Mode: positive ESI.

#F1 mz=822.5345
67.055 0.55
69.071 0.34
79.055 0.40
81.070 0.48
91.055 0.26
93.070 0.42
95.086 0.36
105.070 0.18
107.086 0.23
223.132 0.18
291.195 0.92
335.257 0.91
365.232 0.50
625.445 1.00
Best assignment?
C45H76NO12+; most likely C45H72O12 as [M+NH4]+. No structure assigned. (p = 0.74). Collision energy 27.5.
Peaks:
67.055 = C5H7+
69.071 = C5H9+
79.055 = C6H7+
81.070 = C6H9+
91.055 = C7H7+
93.070 = C7H9+
95.086 = C7H11+
105.070 = C8H9+
107.086 = C8H11+
223.132 = C13H19O3+
291.195 = C18H27O3+
335.257 = C21H35O3+
365.232 = C21H33O5+
625.445 = C39H61O6+

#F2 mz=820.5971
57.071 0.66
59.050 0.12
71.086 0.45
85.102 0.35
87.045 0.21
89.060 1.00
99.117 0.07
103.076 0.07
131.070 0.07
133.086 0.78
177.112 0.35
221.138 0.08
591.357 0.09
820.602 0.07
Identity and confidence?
C40H86NO15+; most likely C40H82O15 as [M+NH4]+. No structure assigned. (p = 0.86). Collision energy 27.5.
Peaks:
57.071 = C4H9+
59.050 = C3H7O+
71.086 = C5H11+
85.102 = C6H13+
87.045 = C4H7O2+
89.060 = C4H9O2+
99.117 = C7H15+
103.076 = C5H11O2+
131.070 = C6H11O3+
133.086 = C6H13O3+
177.112 = C8H17O4+
221.138 = C10H21O5+
591.357 = C26H55O14+
820.602 = precursor
Structure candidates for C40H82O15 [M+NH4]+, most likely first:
CCCCCCCCCCCCOCCOCCOCCOCCOCCOCCOCCOCCOCCOCCOCCOCCOCCOCCO: 0.30
something else: 0.70

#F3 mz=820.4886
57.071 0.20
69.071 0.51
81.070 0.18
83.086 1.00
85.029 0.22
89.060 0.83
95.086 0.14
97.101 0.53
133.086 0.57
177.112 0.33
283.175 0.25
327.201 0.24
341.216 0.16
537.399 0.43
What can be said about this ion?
Fragments with one fitting formula: 133.086 C6H13O3+, 97.101 C7H13+, 95.086 C7H11+, 89.060 C4H9O2+, 85.029 C4H5O2+, 83.086 C6H11+, 81.070 C6H9+, 69.071 C5H9+. Possible markers: 133.086 (polyethylene glycol unit), 89.060 (polyethylene glycol unit). Collision energy 27.5.

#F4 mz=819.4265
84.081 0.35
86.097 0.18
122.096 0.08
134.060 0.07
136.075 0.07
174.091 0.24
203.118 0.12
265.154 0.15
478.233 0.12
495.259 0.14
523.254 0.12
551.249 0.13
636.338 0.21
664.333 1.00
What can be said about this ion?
Fragments with one fitting formula: 122.096 C8H12N+, 86.097 C5H12N+, 84.081 C5H10N+. Possible markers: 86.097 (leucine or isoleucine immonium), 84.081 (lysine or pipecolate immonium). Collision energy 27.5.

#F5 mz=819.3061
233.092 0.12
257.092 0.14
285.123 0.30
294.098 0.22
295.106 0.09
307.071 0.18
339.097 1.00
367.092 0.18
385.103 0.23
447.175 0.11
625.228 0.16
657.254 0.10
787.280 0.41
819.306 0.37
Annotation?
Losses from the precursor: CH4O to 787.280, C6H10O5 to 657.254. Collision energy 27.5.

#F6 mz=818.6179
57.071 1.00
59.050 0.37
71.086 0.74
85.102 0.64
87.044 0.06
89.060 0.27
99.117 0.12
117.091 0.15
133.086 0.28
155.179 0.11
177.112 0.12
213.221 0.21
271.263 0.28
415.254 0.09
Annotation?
C41H88NO14+; most likely C41H84O14 as [M+NH4]+. No structure assigned. (p = 0.81). Collision energy 27.5.
Peaks:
57.071 = C4H9+
59.050 = C3H7O+
71.086 = C5H11+
85.102 = C6H13+
87.044 = C4H7O2+
89.060 = C4H9O2+
99.117 = C7H15+
117.091 = C6H13O2+
133.086 = C6H13O3+
155.179 = C11H23+
177.112 = C8H17O4+
213.221 = C14H29O+
271.263 = C17H35O2+
415.254 = C18H39O10+
Structure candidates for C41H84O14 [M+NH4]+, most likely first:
CCCCCCCCCCOCC(C)OCC(C)OCC(C)OCC(C)OCC(C)OCCOCCOCCOCCOCCOCCOCCOCCO (in silico): 0.21
something else: 0.79

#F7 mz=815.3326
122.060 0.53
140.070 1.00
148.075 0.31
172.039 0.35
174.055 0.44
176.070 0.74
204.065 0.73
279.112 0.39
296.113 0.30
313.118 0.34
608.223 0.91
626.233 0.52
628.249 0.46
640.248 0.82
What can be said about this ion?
Fragments with one fitting formula: 122.060 C7H8NO+. Collision energy 27.5.

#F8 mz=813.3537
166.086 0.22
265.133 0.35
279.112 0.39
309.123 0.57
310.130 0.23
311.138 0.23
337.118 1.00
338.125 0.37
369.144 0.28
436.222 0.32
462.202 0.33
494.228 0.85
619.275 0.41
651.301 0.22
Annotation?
Losses from the precursor: C6H10O5 to 651.301. Collision energy 27.5.

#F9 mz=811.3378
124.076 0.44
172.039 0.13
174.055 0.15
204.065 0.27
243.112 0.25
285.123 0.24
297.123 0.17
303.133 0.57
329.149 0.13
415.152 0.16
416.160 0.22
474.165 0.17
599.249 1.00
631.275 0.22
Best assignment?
Losses from the precursor: C6H12O6 to 631.275. Fragments with one fitting formula: 124.076 C7H10NO+. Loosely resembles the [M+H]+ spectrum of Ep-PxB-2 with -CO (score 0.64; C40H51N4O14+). Collision energy 27.5.

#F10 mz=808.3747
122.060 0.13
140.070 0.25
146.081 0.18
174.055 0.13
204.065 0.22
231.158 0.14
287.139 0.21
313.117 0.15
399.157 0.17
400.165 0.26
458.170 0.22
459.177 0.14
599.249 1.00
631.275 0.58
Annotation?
Fragments with one fitting formula: 146.081 C6H12NO3+, 122.060 C7H8NO+. Collision energy 27.5.

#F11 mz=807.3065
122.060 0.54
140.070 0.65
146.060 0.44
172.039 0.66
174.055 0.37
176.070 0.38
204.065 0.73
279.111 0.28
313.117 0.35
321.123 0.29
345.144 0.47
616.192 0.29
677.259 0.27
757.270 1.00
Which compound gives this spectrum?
Fragments with one fitting formula: 140.070 C7H10NO2+, 122.060 C7H8NO+. Collision energy 27.5.

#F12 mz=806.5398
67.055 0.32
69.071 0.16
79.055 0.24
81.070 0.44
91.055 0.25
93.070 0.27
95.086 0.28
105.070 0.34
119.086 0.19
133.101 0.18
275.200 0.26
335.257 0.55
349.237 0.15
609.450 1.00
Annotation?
Fragments with one fitting formula: 133.101 C10H13+, 119.086 C9H11+, 105.070 C8H9+, 95.086 C7H11+, 93.070 C7H9+, 91.055 C7H7+, 81.070 C6H9+, 79.055 C6H7+. Possible markers: 91.055 (benzyl or tropylium). Collision energy 27.5.

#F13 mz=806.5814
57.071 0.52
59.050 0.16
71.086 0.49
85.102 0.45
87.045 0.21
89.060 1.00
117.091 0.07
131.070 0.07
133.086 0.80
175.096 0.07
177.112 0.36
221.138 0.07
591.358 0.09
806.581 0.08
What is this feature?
Tentatively CCCCCCCCCCCOCCOCCOCCOCCOCCOCCOCCOCCOCCOCCOCCOCCOCCOCCO or a related isomer (C39H80O15, [M+NH4]+). (p = 0.52). Collision energy 27.5.
Peaks:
57.071 = C4H9+
59.050 = C3H7O+
71.086 = C5H11+
85.102 = C6H13+
87.045 = C4H7O2+
89.060 = C4H9O2+
117.091 = C6H13O2+
131.070 = C6H11O3+
133.086 = C6H13O3+
175.096 = C8H15O4+
177.112 = C8H17O4+
221.138 = C10H21O5+
591.358 = C26H55O14+
806.581 = precursor
Structure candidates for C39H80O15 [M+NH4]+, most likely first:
CCCCCCCCCCCOCCOCCOCCOCCOCCOCCOCCOCCOCCOCCOCCOCCOCCOCCO: 0.38
something else: 0.62

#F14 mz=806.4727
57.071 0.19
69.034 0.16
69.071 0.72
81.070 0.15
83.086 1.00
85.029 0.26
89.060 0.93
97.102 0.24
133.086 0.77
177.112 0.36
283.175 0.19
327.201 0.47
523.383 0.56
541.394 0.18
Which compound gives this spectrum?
Fragments with one fitting formula: 133.086 C6H13O3+, 97.102 C7H13+, 89.060 C4H9O2+, 85.029 C4H5O2+, 83.086 C6H11+, 81.070 C6H9+, 69.071 C5H9+, 69.034 C4H5O+. Possible markers: 133.086 (polyethylene glycol unit), 89.060 (polyethylene glycol unit). Collision energy 27.5.

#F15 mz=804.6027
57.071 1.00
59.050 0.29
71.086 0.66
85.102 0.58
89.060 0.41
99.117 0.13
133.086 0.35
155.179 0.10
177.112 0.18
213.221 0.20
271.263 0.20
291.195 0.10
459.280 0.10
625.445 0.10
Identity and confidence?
C40H86NO14+; most likely C40H82O14 as [M+NH4]+. No structure assigned. Class: Organooxygen compounds. (p = 0.83). Collision energy 27.5.
Peaks:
57.071 = C4H9+
59.050 = C3H7O+
71.086 = C5H11+
85.102 = C6H13+
89.060 = C4H9O2+
99.117 = C7H15+
133.086 = C6H13O3+
155.179 = C11H23+
177.112 = C8H17O4+
213.221 = C14H29O+
271.263 = C17H35O2+
291.195 = C18H27O3+
459.280 = C20H43O11+
Structure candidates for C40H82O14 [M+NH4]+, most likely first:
CCCCCCCCOCC(C)OCC(C)OCC(C)OCC(C)OCC(C)OCC(C)OCCOCCOCCOCCOCCOCCOCCO (in silico): 0.15
CCCCCCCCCCOCC(C)OCC(C)OCC(C)OCC(C)OCCOCCOCCOCCOCCOCCOCCOCCOCCO (in silico): 0.04
something else: 0.81

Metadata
Organism listed for the study: Pithecellobium dulce
Mass spectrometer: Q Exactive
Project: Reference metabolome of Pithecellobium dulce, several tissues, redundant spectra removed
